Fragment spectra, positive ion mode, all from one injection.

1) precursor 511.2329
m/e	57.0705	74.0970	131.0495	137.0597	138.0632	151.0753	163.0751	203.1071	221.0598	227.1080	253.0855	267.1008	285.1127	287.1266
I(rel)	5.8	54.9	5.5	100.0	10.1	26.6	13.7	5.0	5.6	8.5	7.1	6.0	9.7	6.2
Tentative composition C29H35O8+. Confidence 0.69. RT = 4.7 min.
Assigned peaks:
m/z 57.0705 C4H9+
m/z 131.0495 C9H7O+
m/z 137.0597 C8H9O2+
m/z 151.0753 C9H11O2+
m/z 163.0751 C10H11O2+
m/z 203.1071 C13H15O2+
m/z 221.0598 C15H9O2+
m/z 253.0855 C16H13O3+
m/z 285.1127 C17H17O4+

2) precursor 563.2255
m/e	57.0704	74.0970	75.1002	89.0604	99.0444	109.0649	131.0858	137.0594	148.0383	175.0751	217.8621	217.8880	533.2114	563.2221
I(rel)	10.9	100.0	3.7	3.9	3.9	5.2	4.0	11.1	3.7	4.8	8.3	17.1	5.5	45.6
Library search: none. No formula scored well. Low-mass fragments fit 109.0649 C7H9O+, 57.0704 C4H9+. RT = 4.7 min

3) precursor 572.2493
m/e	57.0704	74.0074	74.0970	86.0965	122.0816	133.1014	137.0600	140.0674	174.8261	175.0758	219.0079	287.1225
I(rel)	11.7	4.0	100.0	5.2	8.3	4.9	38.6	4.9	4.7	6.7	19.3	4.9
Tentative composition C30H38NO10+. Another ion of the same compound would help confirm this. Confidence 0.72. RT = 4.6 min.
Assigned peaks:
m/z 57.0704 C4H9+
m/z 137.0600 C8H9O2+
m/z 175.0758 C11H11O2+

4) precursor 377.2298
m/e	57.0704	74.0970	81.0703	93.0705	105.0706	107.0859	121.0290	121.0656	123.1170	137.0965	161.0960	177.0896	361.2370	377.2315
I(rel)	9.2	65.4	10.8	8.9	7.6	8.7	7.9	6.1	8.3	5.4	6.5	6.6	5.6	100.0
Likely formula C20H34O5 ([M+Na]+, ion C20H34NaO5+). Confidence 0.78. RT = 4.7 min.
Assigned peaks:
m/z 57.0704 C4H9+
m/z 81.0703 C6H9+
m/z 93.0705 C7H9+
m/z 105.0706 C8H9+
m/z 107.0859 C8H11+
m/z 121.0290 C7H5O2+
m/z 121.0656 C8H9O+
m/z 137.0965 C9H13O+
m/z 161.0960 C11H13O+
m/z 177.0896 C9H14NaO2+
m/z 377.2315 C20H34NaO5+ precursor

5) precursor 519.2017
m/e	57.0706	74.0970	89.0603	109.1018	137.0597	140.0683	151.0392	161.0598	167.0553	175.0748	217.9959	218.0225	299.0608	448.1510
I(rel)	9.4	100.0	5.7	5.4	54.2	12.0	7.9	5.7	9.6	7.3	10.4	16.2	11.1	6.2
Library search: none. No formula scored well. RT = 4.6 min

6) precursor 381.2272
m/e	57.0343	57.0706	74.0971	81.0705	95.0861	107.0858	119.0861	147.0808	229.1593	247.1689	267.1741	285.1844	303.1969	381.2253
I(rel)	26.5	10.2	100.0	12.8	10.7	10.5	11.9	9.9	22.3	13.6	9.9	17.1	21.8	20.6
Tentative composition C21H33O6+. Confidence 0.60. RT = 4.6 min.
Assigned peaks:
m/z 57.0343 C3H5O+
m/z 57.0706 C4H9+
m/z 81.0705 C6H9+
m/z 95.0861 C7H11+
m/z 107.0858 C8H11+
m/z 119.0861 C9H11+
m/z 147.0808 C10H11O+
m/z 229.1593 C16H21O+
m/z 247.1689 C16H23O2+
m/z 267.1741 C19H23O+
m/z 285.1844 C19H25O2+ (loss of C2H8O4)
m/z 381.2253 C21H33O6+ precursor

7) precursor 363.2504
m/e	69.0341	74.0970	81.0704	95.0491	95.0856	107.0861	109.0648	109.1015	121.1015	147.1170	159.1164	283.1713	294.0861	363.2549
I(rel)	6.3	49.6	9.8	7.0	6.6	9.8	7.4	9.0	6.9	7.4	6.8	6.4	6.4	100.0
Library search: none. No formula scored well. Low-mass fragments fit 109.1015 C8H13+, 109.0648 C7H9O+, 95.0856 C7H11+, 95.0491 C6H7O+, 81.0704 C6H9+. RT = 4.6 min

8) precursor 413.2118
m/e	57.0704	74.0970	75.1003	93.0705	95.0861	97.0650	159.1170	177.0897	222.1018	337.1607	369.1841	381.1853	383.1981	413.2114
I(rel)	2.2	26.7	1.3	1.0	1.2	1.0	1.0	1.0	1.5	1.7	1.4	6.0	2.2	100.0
Tentatively Hexa(methoxymethyl)melamine, COCN(COC)c1nc(N(COC)COC)nc(N(COC)COC)n1 (C15H30N6O6, [M+Na]+). Class: Organonitrogen compounds. Another ion of the same compound would help confirm this. Confidence 0.58. RT = 4.7 min.
Assigned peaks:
m/z 57.0704 C4H9+
m/z 74.0970 C4H12N+
m/z 95.0861 C7H11+
m/z 337.1607 C12H22N6NaO4+ (loss of C3H8O2)
m/z 381.1853 C14H26N6NaO5+ (loss of CH4O)
m/z 413.2114 C15H30N6NaO6+ precursor

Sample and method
Source given for the study: environmental samples
Mass spectrometer: Q Exactive HF
Preparation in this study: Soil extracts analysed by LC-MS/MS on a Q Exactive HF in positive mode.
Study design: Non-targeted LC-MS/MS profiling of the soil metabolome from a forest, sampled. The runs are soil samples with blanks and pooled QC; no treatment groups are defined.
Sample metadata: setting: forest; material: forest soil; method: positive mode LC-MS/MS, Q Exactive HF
Data set: Tuebingen Forest Soil Meta-Metabolome
Keywords: Soil, Meta-Metabolome
